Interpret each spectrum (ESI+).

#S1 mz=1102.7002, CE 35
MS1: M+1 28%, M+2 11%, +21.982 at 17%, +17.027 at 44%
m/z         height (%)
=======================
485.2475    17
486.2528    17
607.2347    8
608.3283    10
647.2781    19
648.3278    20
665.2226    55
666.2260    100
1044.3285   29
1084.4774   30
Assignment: Tentatively Aureobasidin A, CCC(C)C1NC(=O)C2CCCN2C(=O)C(Cc2ccccc2)N(C)C(=O)C(Cc2ccccc2)NC(=O)C(C(C)C)N(C)C(=O)C(C(C)CC)OC(=O)C(C(C)(C)O)N(C)C(=O)C(CC(C)C)NC(=O)C(C(C)C)N(C)C1=O or a related isomer (C60H92N8O11, [M+H]+). The selected precursor is its M+1 isotope peak. (p = 0.52). Retention time: 21.3 min.

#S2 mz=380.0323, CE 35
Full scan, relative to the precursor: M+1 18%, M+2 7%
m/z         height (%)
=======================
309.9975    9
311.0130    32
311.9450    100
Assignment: Reads as inorganic or metal-containing ion. This scan alone may not settle the call. (p = 0.78). Retention time: 21.3 min.

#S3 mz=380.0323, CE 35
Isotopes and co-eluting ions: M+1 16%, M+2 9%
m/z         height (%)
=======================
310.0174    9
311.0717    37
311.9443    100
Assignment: Reads as inorganic or metal-containing ion. This scan alone may not settle the call. (p = 0.78). Retention time: 21.3 min.

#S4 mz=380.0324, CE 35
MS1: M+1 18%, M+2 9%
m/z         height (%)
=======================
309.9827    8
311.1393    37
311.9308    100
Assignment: Reads as inorganic or metal-containing ion. (p = 0.80). Retention time: 21.4 min.

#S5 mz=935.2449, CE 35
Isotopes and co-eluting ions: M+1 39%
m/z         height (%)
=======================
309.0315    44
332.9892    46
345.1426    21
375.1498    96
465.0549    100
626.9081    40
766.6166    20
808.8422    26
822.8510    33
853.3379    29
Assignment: Best ion formula, uncertain: C42H47O24+. This scan alone may not settle the call. Much of the strong signal is not assigned to this ion. Retention time: 21.4 min.

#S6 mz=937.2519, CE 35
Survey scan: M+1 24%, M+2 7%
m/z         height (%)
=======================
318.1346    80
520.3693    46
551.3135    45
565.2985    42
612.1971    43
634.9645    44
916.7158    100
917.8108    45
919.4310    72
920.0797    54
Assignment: Best ion formula, uncertain: C42H47O24+. The selected precursor is its M+2 isotope peak. Retention time: 21.5 min.

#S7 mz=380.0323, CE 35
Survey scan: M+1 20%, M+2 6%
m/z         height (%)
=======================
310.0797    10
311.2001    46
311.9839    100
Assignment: Reads as inorganic or metal-containing ion. This scan alone may not settle the call. (p = 0.78). Retention time: 21.5 min.

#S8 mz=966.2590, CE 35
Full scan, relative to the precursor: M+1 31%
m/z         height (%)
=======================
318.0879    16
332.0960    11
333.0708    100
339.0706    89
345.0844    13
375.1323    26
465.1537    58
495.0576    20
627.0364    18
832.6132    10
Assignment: Best ion formula, uncertain: C43H49O25+. The selected precursor is its M+1 isotope peak. (p = 0.71). Retention time: 21.9 min.

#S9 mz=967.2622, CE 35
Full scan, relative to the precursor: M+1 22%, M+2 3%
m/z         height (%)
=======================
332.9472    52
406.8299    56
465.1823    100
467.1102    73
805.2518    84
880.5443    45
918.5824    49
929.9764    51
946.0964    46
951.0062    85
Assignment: Best ion formula, uncertain: C43H49O25+. The selected precursor is its M+2 isotope peak. Retention time: 21.9 min.

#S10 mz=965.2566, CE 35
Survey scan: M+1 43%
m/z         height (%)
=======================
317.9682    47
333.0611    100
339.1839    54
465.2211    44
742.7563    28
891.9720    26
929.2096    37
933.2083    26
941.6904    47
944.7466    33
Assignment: Best ion formula, uncertain: C43H49O25+. This scan alone may not settle the call. Much of the strong signal is not assigned to this ion. Retention time: 22.0 min.

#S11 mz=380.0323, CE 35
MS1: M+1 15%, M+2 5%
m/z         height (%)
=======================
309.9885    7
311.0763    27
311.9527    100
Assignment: Reads as inorganic or metal-containing ion. This scan alone may not settle the call. (p = 0.78). Retention time: 22.6 min.

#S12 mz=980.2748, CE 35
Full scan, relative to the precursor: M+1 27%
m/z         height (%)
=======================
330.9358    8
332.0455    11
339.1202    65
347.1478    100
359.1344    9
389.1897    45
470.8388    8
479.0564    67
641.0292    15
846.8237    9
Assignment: Best ion formula, uncertain: C44H51O25+. The selected precursor is its M+1 isotope peak. (p = 0.76). Retention time: 22.7 min.

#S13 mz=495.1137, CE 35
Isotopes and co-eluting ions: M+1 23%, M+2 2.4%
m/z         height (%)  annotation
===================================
333.0602    100         C16H13O8+
451.2053    3
Assignment: Tentatively Patulitrin, COc1c(OC2OC(CO)C(O)C(O)C2O)cc2oc(-c3ccc(O)c(O)c3)c(O)c(=O)c2c1O or a related isomer (C22H22O13, [M+H]+). (p = 0.62). Retention time: 23.0 min.
Structure candidates for C22H22O13 [M+H]+, most likely first: Patulitrin, COc1c(OC2OC(CO)C(O)C(O)C2O)cc2oc(-c3ccc(O)c(O)c3)c(O)c(=O)c2c1O (0.28) | other (0.72)

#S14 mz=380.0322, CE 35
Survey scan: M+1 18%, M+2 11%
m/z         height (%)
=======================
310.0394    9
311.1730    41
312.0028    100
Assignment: Reads as inorganic or metal-containing ion. This scan alone may not settle the call. (p = 0.78). Retention time: 24.4 min.

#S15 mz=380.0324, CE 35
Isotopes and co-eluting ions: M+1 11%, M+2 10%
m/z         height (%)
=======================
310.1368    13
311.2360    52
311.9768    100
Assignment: Reads as inorganic or metal-containing ion. This scan alone may not settle the call. (p = 0.78). Retention time: 24.4 min.

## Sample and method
Source given for the study: Spinacia oleracea
Instrument: LTQ-FT (Thermo Fisher Scientific)
Run details: treatment: no film; tissue: leaf; organism: Spinacia oleracea; cultivar: Nihon
